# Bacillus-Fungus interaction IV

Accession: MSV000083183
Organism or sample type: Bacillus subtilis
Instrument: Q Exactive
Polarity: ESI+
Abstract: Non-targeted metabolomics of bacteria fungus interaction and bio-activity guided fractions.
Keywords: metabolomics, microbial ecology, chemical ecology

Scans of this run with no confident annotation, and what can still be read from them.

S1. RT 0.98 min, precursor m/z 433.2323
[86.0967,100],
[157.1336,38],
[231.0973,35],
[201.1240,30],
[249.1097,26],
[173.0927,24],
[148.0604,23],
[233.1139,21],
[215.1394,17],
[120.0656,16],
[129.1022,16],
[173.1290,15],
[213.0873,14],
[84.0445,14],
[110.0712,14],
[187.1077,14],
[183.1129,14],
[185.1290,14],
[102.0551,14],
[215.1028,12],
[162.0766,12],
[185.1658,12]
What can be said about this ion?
By mass alone: 157.1336 C8H17N2O+, 120.0656 C4H10NO3+, 110.0712 C5H8N3+, 86.0967 C5H12N+, 84.0445 C4H6NO+. Possible markers: 86.0967 (leucine or isoleucine immonium). Formula candidates: C23H33N2O6+, score 0.12. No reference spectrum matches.

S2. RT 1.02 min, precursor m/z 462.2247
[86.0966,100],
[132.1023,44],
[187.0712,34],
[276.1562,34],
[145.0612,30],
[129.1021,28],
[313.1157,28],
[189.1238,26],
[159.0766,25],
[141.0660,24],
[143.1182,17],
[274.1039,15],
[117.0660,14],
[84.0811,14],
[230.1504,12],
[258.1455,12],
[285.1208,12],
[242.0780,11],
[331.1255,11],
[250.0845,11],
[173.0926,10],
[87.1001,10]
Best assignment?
By mass alone: 159.0766 C6H11N2O3+, 145.0612 C5H9N2O3+, 141.0660 C6H9N2O2+, 132.1023 C6H14NO2+, 86.0966 C5H12N+. Possible markers: 86.0966 (leucine or isoleucine immonium). Formula candidates: C23H32N3O7+, score 0.14. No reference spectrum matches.

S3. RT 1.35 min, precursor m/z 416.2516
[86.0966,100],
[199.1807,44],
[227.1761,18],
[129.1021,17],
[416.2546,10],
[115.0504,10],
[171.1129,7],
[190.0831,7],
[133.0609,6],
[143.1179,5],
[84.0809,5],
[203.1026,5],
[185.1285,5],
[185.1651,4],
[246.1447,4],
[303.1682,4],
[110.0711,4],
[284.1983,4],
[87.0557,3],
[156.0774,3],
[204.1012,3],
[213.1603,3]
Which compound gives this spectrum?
By mass alone: 143.1179 C7H15N2O+, 115.0504 C4H7N2O2+, 86.0966 C5H12N+. Possible markers: 86.0966 (leucine or isoleucine immonium). No formula scored well. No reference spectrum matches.

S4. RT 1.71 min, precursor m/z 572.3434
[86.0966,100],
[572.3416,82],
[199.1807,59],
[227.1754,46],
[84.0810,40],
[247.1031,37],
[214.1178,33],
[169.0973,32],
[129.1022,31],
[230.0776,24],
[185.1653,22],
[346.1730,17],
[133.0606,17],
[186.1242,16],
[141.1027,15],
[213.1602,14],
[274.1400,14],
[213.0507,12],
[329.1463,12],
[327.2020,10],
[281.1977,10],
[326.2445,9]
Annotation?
By mass alone: 169.0973 C8H13N2O2+, 141.1027 C7H13N2O+, 86.0966 C5H12N+, 84.0810 C5H10N+. Possible markers: 86.0966 (leucine or isoleucine immonium), 84.0810 (lysine or pipecolate immonium). No formula scored well. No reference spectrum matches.

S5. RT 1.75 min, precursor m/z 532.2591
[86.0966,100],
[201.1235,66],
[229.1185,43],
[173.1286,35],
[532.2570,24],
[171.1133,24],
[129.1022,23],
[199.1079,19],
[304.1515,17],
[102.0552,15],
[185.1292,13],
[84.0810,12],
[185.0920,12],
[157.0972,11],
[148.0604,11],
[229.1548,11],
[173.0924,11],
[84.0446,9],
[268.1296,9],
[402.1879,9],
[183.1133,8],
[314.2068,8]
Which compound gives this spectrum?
By mass alone: 173.1286 C8H17N2O2+, 157.0972 C7H13N2O2+, 102.0552 C4H8NO2+, 86.0966 C5H12N+, 84.0810 C5H10N+. Possible markers: 86.0966 (leucine or isoleucine immonium). No formula scored well. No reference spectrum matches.

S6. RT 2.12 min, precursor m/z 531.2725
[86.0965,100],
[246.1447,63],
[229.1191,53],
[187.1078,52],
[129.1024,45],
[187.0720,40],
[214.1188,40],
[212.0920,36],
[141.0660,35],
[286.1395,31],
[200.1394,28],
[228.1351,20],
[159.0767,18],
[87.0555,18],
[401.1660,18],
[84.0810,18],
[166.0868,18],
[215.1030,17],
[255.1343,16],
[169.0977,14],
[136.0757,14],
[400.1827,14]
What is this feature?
By mass alone: 159.0767 C6H11N2O3+, 141.0660 C6H9N2O2+, 129.1024 C6H13N2O+, 87.0555 C3H7N2O+, 86.0965 C5H12N+. Possible markers: 86.0965 (leucine or isoleucine immonium). No formula scored well. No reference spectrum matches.

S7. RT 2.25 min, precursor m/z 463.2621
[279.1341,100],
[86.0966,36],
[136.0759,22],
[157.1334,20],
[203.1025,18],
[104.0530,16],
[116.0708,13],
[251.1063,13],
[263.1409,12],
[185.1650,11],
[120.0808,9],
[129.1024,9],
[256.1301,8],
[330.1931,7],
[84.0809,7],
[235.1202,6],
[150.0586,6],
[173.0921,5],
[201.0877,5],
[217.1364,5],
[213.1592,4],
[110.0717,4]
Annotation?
By mass alone: 136.0759 C8H10NO+, 129.1024 C6H13N2O+, 120.0808 C8H10N+, 116.0708 C5H10NO2+, 86.0966 C5H12N+. Possible markers: 136.0759 (tyrosine immonium), 86.0966 (leucine or isoleucine immonium). Formula candidates: C25H39N2O4S+, score 0.38. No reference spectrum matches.

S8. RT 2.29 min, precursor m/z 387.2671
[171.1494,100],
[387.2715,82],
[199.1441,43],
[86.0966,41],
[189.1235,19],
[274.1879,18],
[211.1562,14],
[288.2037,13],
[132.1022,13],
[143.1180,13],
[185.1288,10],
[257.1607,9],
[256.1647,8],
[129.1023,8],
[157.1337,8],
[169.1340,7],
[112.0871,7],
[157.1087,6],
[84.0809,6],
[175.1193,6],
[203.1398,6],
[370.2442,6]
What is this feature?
By mass alone: 171.1494 C9H19N2O+, 143.1180 C7H15N2O+, 132.1022 C6H14NO2+, 129.1023 C6H13N2O+, 86.0966 C5H12N+. Possible markers: 86.0966 (leucine or isoleucine immonium). Formula candidates: C20H39N2O3S+, score 0.36. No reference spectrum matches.
